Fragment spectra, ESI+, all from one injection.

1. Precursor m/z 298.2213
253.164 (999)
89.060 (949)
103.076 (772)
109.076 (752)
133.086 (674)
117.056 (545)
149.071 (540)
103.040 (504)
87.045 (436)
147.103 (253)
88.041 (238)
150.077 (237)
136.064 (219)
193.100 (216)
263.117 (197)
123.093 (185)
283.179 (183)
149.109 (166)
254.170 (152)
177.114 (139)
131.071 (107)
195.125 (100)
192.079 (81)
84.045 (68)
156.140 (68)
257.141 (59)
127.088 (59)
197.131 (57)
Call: Ion formula probably C13H32NO6+. This scan alone may not settle the call. RT = 1.7 min

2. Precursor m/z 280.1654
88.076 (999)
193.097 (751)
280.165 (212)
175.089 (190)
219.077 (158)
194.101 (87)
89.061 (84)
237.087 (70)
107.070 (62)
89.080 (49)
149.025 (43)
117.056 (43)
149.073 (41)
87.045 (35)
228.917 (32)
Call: Ion formula probably C14H22N3O3+. This spectrum alone may not be enough to confirm it. Confidence 0.63. RT = 1.8 min.
Peaks:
88.076 C4H10NO+
107.070 C4H11O3+
193.097 C10H13N2O2+ (C4H9NO lost)
280.165 C14H22N3O3+ (precursor)

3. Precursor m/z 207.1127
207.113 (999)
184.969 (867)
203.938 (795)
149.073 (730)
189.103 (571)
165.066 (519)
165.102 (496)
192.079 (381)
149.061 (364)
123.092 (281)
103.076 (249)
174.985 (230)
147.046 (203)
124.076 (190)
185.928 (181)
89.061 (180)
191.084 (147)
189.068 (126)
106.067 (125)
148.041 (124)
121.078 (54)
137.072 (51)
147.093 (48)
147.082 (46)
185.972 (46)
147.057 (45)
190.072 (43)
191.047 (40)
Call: Composition C11H15N2O2+; not identified further. This scan alone may not settle the call. Much of the strong signal is not assigned to this ion. RT = 1.8 min

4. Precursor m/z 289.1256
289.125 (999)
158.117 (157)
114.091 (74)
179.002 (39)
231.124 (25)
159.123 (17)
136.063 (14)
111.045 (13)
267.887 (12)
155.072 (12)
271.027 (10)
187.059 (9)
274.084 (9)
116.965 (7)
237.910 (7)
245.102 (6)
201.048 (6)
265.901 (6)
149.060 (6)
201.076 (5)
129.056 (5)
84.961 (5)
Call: Composition C11H22NaO7+; not identified further. Another ion of the same compound would help confirm this. RT = 1.8 min

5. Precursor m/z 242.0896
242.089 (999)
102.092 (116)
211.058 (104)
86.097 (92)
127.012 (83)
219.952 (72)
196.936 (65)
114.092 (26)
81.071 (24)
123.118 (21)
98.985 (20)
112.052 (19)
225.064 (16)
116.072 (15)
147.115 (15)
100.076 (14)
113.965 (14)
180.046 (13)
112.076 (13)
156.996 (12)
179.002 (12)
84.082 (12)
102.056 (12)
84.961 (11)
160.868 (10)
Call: Composition C11H13N3NaO2+; not identified further. Another ion of the same compound would help confirm this. RT = 1.8 min

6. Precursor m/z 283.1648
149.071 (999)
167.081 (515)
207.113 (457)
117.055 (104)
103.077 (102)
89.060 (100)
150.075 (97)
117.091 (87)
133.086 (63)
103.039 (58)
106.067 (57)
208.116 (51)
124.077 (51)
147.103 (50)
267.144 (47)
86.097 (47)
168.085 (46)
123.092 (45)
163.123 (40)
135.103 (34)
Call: Ion formula probably C14H23N2O4+. Confidence 0.53. RT = 1.8 min.
Peaks:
86.097 C5H12N+
103.039 C4H7O3+
117.055 C5H9O3+
117.091 C6H13O2+
123.092 C7H11N2+
149.071 C8H9N2O+
163.123 C10H15N2+
167.081 C8H11N2O2+
207.113 C11H15N2O2+ (C3H8O2 lost)

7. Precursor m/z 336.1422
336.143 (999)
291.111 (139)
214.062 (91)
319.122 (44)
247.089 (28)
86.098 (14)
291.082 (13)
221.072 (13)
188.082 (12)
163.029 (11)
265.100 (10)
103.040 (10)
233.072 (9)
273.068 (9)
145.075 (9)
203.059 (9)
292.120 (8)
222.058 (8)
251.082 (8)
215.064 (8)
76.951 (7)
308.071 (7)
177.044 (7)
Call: Ion formula probably C16H19N5NaO2+. This scan alone may not settle the call. RT = 1.8 min

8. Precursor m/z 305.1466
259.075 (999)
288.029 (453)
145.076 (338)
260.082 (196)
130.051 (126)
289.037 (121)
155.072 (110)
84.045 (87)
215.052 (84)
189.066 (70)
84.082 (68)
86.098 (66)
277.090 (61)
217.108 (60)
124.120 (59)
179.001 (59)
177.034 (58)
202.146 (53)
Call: Fragments with one fitting formula: 84.045 C4H6NO+. RT = 1.8 min

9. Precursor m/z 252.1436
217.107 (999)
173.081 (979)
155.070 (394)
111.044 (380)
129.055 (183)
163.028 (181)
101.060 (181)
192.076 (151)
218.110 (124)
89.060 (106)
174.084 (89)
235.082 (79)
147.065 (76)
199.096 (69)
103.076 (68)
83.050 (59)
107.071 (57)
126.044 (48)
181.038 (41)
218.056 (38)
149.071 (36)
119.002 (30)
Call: [M+NH4]+ of C10H18O6; a weak lead is 6-[2-(2-hydroxyethoxy)ethoxy]-6-oxohexanoic acid, O=C(O)CCCCC(=O)OCCOCCO or something close to it. Confidence 0.52. RT = 1.8 min.
Peaks:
83.050 C5H7O+
89.060 C4H9O2+
101.060 C5H9O2+
103.076 C5H11O2+
107.071 C4H11O3+
111.044 C6H7O2+
129.055 C6H9O3+
147.065 C6H11O4+
173.081 C8H13O4+ (C2H9NO2 lost)
199.096 C10H15O4+ (2 H2O + NH3 lost)
217.107 C10H17O5+ (H2O + NH3 lost)
Structure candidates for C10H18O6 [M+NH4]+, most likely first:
6-[2-(2-hydroxyethoxy)ethoxy]-6-oxohexanoic acid, O=C(O)CCCCC(=O)OCCOCCO: 0.41
bis(2-hydroxyethyl) hexanedioate, O=C(CCCCC(=O)OCCO)OCCO: 0.22
bis(2-hydroxyethyl) 3-methylpentanedioate, CC(CC(=O)OCCO)CC(=O)OCCO: 0.04
something else: 0.33

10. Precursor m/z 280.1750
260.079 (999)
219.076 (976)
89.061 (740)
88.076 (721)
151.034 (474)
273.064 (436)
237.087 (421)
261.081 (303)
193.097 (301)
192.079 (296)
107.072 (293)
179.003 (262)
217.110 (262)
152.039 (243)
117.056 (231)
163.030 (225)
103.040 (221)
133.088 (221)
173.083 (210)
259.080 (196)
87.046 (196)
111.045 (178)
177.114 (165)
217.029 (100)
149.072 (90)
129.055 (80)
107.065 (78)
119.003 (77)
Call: Ion formula probably C12H26NO6+. This scan alone may not settle the call. Much of the strong signal is not assigned to this ion. RT = 1.9 min

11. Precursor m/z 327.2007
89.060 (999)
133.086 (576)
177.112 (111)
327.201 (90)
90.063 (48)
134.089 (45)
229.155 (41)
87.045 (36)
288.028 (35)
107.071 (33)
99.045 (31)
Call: [M+H]+ of C14H30O8, probably heptaethylene glycol, OCCOCCOCCOCCOCCOCCOCCO. Class: Organooxygen compounds. Confidence 0.72. RT = 1.9 min.
Peaks:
89.060 C4H9O2+ (piece *CCOCCO)
177.112 C8H17O4+ (piece *CCOCCOCCOCCO)
327.201 C14H31O8+ (precursor)
Structure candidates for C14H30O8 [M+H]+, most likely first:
heptaethylene glycol, OCCOCCOCCOCCOCCOCCOCCO: 0.72
something else: 0.28

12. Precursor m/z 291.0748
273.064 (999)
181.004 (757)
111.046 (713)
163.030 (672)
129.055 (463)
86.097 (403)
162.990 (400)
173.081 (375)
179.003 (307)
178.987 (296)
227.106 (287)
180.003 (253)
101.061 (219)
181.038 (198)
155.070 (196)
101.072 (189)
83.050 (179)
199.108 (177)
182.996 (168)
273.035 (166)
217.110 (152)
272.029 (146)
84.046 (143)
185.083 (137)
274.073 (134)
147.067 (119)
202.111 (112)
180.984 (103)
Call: Neutral losses: H2O to 273.064. Fragments with one fitting formula: 86.097 C5H12N+, 83.050 C5H7O+. RT = 1.9 min

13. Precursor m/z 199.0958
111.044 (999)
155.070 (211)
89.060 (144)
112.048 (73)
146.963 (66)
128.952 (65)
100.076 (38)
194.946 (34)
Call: Composition C10H15O4+; not identified further. This scan alone may not settle the call. Confidence 0.97. RT = 1.9 min.
Peaks:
89.060 C4H9O2+
111.044 C6H7O2+ (C4H8O2 lost)

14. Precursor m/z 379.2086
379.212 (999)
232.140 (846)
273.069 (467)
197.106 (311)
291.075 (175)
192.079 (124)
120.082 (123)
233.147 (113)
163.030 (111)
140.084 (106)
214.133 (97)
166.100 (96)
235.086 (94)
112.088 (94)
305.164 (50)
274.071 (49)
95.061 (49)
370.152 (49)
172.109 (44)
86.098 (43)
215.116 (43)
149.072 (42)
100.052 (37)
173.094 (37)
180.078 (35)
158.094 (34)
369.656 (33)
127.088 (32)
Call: [M+H]+ of C17H26N6O4; a weak lead is Gly-Arg-Phe, NCC(=O)NC(CCCN=C(N)N)C(=O)NC(Cc1ccccc1)C(=O)O or something close to it. Class: Polypeptides. This scan alone may not settle the call. Confidence 0.60. RT = 1.9 min.
Peaks:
86.098 C5H12N+
95.061 C5H7N2+
100.052 C3H6N3O+
166.100 C10H14O2+•
192.079 C11H12O3+•
214.133 C13H16N3+
232.140 C8H18N5O3+
235.086 C12H13NO4+•
379.212 C17H27N6O4+ (precursor)
Structure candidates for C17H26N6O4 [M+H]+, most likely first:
Gly-Arg-Phe, NCC(=O)NC(CCCN=C(N)N)C(=O)NC(Cc1ccccc1)C(=O)O: 0.60
something else: 0.40

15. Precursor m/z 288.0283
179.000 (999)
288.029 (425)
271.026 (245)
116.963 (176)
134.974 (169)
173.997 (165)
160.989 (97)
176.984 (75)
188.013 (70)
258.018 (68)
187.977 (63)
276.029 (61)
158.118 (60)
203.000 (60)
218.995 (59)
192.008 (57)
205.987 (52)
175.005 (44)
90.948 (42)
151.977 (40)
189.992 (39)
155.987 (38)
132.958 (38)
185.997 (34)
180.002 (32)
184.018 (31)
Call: Likely iron adduct ion: FeC10H16O6+. Confidence 0.79. RT = 1.9 min

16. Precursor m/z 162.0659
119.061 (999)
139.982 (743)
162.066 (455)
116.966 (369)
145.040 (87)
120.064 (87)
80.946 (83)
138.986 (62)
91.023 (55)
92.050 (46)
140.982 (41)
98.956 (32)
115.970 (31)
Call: Likely formula C8H7N3O ([M+H]+, ion C8H8N3O+). RT = 1.9 min

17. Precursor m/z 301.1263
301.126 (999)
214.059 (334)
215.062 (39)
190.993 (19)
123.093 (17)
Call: Likely formula C13H18N4O3 ([M+Na]+, ion C13H18N4NaO3+). Another ion of the same compound would help confirm this. Confidence 0.78. RT = 2.0 min.
Peaks:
214.059 C9H9N3NaO2+ (C4H9NO lost)
301.126 C13H18N4NaO3+ (precursor)

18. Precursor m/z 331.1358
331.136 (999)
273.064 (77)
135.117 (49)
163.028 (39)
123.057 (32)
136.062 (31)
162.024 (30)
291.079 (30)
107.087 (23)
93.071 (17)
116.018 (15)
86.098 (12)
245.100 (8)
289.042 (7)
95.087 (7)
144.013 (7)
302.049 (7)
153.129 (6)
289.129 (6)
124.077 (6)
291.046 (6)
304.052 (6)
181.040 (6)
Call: Fragments with one fitting formula: 135.117 C10H15+, 124.077 C7H10NO+. RT = 2.0 min

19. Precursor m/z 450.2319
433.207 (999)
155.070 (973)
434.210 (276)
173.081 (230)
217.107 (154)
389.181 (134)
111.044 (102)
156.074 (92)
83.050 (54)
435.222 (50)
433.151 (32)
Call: [M+NH4]+ of C20H32O10, probably 1,4,7,14,17,20-hexaoxacyclohexacosane-8,13,21,26-tetrone, O=C1CCCCC(=O)OCCOCCOC(=O)CCCCC(=O)OCCOCCO1. Class: Carboxylic acids and derivatives. Confidence 0.74. RT = 2.0 min.
Peaks:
111.044 C6H7O2+
173.081 C8H13O4+
217.107 C10H17O5+
389.181 C18H29O9+ (C2H7NO lost)
433.207 C20H33O10+ (NH3 lost)
Structure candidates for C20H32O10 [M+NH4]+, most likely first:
1,4,7,14,17,20-hexaoxacyclohexacosane-8,13,21,26-tetrone, O=C1CCCCC(=O)OCCOCCOC(=O)CCCCC(=O)OCCOCCO1: 0.74
something else: 0.26

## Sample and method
Species: Homo sapiens
MS platform: Q Exactive
Study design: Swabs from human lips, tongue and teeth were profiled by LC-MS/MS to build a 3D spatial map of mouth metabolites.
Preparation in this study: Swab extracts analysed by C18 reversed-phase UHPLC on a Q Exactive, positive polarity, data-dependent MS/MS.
Method: C18 RP-UHPLC, Q Exactive, positive mode
Material: mouth swab
Project: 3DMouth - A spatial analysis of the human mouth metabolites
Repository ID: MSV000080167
